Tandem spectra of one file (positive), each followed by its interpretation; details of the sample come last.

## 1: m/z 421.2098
{95.0856, 6%} C7H11+
{109.1013, 5%} C8H13+
{148.0734, 7%} C7H11NNaO+
{173.1172, 5%} C9H17O3+
{190.0836, 5%} C9H13NNaO2+
{229.1431, 5%} C12H21O4+ (loss of C11H9N2Na)
{245.1375, 7%}
{315.1671, 100%} C16H24N2NaO3+ (loss of C7H6O)
{316.1707, 17%}
{421.2098, 79%} precursor
Interpretation: Ion formula probably C23H30N2NaO4+. Confidence 0.76. Eluted at 4.0 min.

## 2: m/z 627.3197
{126.0913, 19%} C7H12NO+
{150.0914, 100%} C9H12NO+
{166.0686, 24%} C9H12NS+
{168.0477, 19%} C8H10NOS+
{168.1019, 23%} C9H14NO2+
{210.0583, 25%} C10H12NO2S+
{233.1648, 14%} C14H21N2O+
{275.1750, 77%} C16H23N2O2+
{293.1853, 32%} C16H25N2O3+
{335.1421, 20%}
Interpretation: Ion formula probably C33H47N4O6S+. Confidence 0.81. Eluted at 4.0 min.

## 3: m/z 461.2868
{95.0857, 20%} C7H11+
{109.1012, 26%} C8H13+
{211.1482, 27%} C16H19+
{237.1648, 22%} C18H21+
{267.1740, 24%} C19H23O+ (loss of C8H18O5)
{285.1847, 18%} C19H25O2+ (loss of C8H16O4)
{353.2473, 19%} C24H33O2+ (loss of C3H8O4)
{379.2633, 100%} C26H35O2+ (loss of CH6O4)
{380.2664, 24%}
{461.2882, 24%} precursor
Interpretation: Ion formula probably C27H41O6+. This scan alone may not settle the call. Confidence 0.69. Eluted at 4.0 min.

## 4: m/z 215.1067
{79.0544, 1%}
{81.0700, 1%}
{91.0542, 3%}
{105.0699, 100%} C8H9+ (loss of C6H6O2)
{106.0733, 9%}
{109.0649, 3%}
{123.0440, 4%} C7H7O2+ (loss of C7H8)
{137.0597, 64%} C8H9O2+ (loss of C6H6)
{138.0630, 6%}
{215.1069, 23%} precursor
Interpretation: [M+H]+ of C14H14O2; a weak lead is Dihydropinosylvin, Oc1cc(O)cc(CCc2ccccc2)c1 or something close to it. Class: Stilbenes. Confidence 0.51. Eluted at 4.0 min.
Ranked candidates for C14H14O2 [M+H]+: Phenylethyl resorcinol, CC(c1ccccc1)c1ccc(O)cc1O: 0.30; Dihydropinosylvin, Oc1cc(O)cc(CCc2ccccc2)c1: 0.15; 2-(1-phenylethyl)benzene-1,3-diol, CC(c1ccccc1)c1c(O)cccc1O: 0.05; not listed: 0.50

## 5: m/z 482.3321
{75.0265, 71%} C3H7S+
{92.0529, 18%} C3H10NS+
{95.0855, 17%} C7H11+
{147.1168, 15%} C11H15+
{159.1169, 20%} C12H15+
{393.2784, 29%}
{411.2890, 94%}
{428.2965, 17%} C27H42NOS+ (loss of 3 H2O)
{429.2997, 100%}
{446.3084, 26%} C27H44NO2S+ (loss of 2 H2O)
Interpretation: C27H48NO4S+; most likely C27H47NO4S as [M+H]+. No structure assigned. This scan alone may not settle the call. Confidence 0.92. Eluted at 4.0 min.
Ranked candidates for C27H47NO4S [M+H]+: CSCCNC(=O)CCC(C)C1CCC2C3C(O)CC4CC(O)CCC4(C)C3CC(O)C12C: 0.40; CSCCNC(=O)CCC(C)C1CCC2C3C(O)C(O)C4CC(O)CCC4(C)C3CCC12C: 0.12; not listed: 0.48

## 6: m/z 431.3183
{81.0700, 67%} C6H9+
{95.0855, 87%} C7H11+
{107.0855, 77%} C8H11+
{109.1012, 78%} C8H13+
{119.0855, 60%} C9H11+
{121.1012, 70%}
{133.1012, 60%} C10H13+
{147.1168, 64%} C11H15+
{159.1167, 72%} C12H15+
{413.3076, 100%} C27H41O3+ (loss of H2O)
Interpretation: Ion formula probably C27H43O4+. This scan alone may not settle the call. Confidence 0.78. Eluted at 4.0 min.

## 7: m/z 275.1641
{95.0856, 9%} C7H11+ (loss of C10H12O3)
{97.0649, 6%} C6H9O+ (loss of C11H14O2)
{107.0492, 14%} C7H7O+ (loss of C10H16O2)
{109.1012, 10%} C8H13+ (loss of C9H10O3)
{133.0646, 11%} C9H9O+ (loss of C8H14O2)
{147.0805, 36%} C10H11O+ (loss of C7H12O2)
{159.0805, 9%} C11H11O+ (loss of C6H12O2)
{173.0963, 11%} C12H13O+ (loss of C5H10O2)
{229.1586, 27%} C16H21O+ (loss of CH2O2)
{275.1638, 100%} precursor
Interpretation: [M+H]+ of C17H22O3; best candidate, uncertain: Podocarpic acid, CC1(C(=O)O)CCCC2(C)c3cc(O)ccc3CCC12. Confidence 0.54. Eluted at 4.0 min.
Ranked candidates for C17H22O3 [M+H]+: Podocarpic acid, CC1(C(=O)O)CCCC2(C)c3cc(O)ccc3CCC12: 0.54; 13-Hydroxy-8,11,13-podocarpatrien-18-oic acid, CC1(C(=O)O)CCCC2(C)c3ccc(O)cc3CCC12: 0.16; not listed: 0.30

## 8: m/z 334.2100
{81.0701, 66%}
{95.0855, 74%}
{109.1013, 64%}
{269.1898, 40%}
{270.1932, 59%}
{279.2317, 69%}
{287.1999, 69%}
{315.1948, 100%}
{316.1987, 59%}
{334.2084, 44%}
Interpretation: C20H29O4+; most likely C20H28O4 as [M+H]+. No structure assigned. The selected precursor is its M+1 isotope peak. Confidence 0.86. Eluted at 4.0 min.

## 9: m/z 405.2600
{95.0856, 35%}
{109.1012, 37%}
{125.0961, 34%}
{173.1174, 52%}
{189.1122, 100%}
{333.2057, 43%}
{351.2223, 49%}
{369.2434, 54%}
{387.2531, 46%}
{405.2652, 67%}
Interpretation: Fragments with one fitting formula: 109.1012 C8H13+, 95.0856 C7H11+. No confident formula. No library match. Eluted at 4.0 min.

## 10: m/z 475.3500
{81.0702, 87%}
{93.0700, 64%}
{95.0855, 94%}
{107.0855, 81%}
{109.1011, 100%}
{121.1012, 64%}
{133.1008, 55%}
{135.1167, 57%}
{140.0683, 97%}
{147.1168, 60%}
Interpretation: Fragments with one fitting formula: 147.1168 C11H15+, 135.1167 C10H15+, 133.1008 C10H13+, 109.1011 C8H13+, 107.0855 C8H11+, 95.0855 C7H11+, 93.0700 C7H9+, 81.0702 C6H9+. Candidate ion formulas, none certain: C23H47N4O6+ (score 0.09, explains 100%). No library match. Eluted at 4.0 min.

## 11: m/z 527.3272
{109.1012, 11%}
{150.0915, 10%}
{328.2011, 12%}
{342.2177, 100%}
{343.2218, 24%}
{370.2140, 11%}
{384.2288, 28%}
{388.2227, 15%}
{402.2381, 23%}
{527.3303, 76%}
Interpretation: Fragments with one fitting formula: 109.1012 C8H13+. No confident formula. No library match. Eluted at 4.0 min.

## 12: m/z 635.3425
{140.0677, 12%}
{148.0733, 27%} C7H11NNaO+
{190.0845, 11%} C9H13NNaO2+
{202.0838, 100%} C10H13NNaO2+
{313.1515, 14%}
{315.1672, 56%}
{316.1704, 11%}
{327.1674, 34%}
{480.2459, 11%} C25H35N3NaO5+ (loss of C8H13NO2)
{617.3256, 10%}
Interpretation: Ion formula probably C33H48N4NaO7+. Confidence 0.69. Eluted at 4.1 min.

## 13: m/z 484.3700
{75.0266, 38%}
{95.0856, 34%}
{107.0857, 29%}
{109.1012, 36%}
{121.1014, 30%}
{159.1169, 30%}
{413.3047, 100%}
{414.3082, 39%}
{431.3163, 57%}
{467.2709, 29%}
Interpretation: Fragments with one fitting formula: 159.1169 C12H15+, 109.1012 C8H13+, 107.0857 C8H11+, 95.0856 C7H11+. No confident formula. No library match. Eluted at 4.1 min.

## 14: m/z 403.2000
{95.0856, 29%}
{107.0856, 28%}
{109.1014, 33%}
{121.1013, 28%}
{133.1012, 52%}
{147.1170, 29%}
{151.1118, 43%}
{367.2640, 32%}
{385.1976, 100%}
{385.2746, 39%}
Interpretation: Fragments with one fitting formula: 147.1170 C11H15+, 133.1012 C10H13+, 109.1014 C8H13+, 107.0856 C8H11+, 95.0856 C7H11+. No confident formula. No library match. Eluted at 4.1 min.

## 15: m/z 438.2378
{81.0701, 17%} C6H9+
{95.0855, 17%} C7H11+
{107.0857, 16%} C8H11+
{109.1012, 19%} C8H13+
{121.1014, 19%}
{286.1665, 24%} C17H22N2O2+•
{287.1740, 18%} C17H23N2O2+ (loss of C8H9NO2)
{314.1617, 62%} C18H22N2O3+•
{315.1690, 100%} C18H23N2O3+ (loss of C7H9NO)
{316.1736, 18%}
Interpretation: Ion formula probably C25H32N3O4+. This spectrum alone may not be enough to confirm it. Confidence 0.56. Eluted at 4.1 min.
Ranked candidates for C25H31N3O4 [M+H]+: Dicoumaroyl Spermidine, O=C(C=Cc1ccc(O)cc1)NCCCCNCCCNC(=O)C=Cc1ccc(O)cc1: 0.20; O=C1CC(c2ccc(O)cc2)NCCCN(C(=O)C=Cc2ccc(O)cc2)CCCCN1: 0.07; not listed: 0.73

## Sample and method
Organism or sample type: Rattus norvegicus
MS platform: Q Exactive
Study design: Fecal metabolomics of male Sprague Dawley rats fed a control diet or a prebiotic diet (galactooligosaccharides and polydextrose) over several weeks. Samples were collected at two research sites, alongside environmental and blank controls.
Preparation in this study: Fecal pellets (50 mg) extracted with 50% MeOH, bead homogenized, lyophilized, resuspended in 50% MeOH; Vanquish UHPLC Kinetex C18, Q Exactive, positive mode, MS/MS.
Sample metadata: material: feces
Study: ONR RatStudy
MassIVE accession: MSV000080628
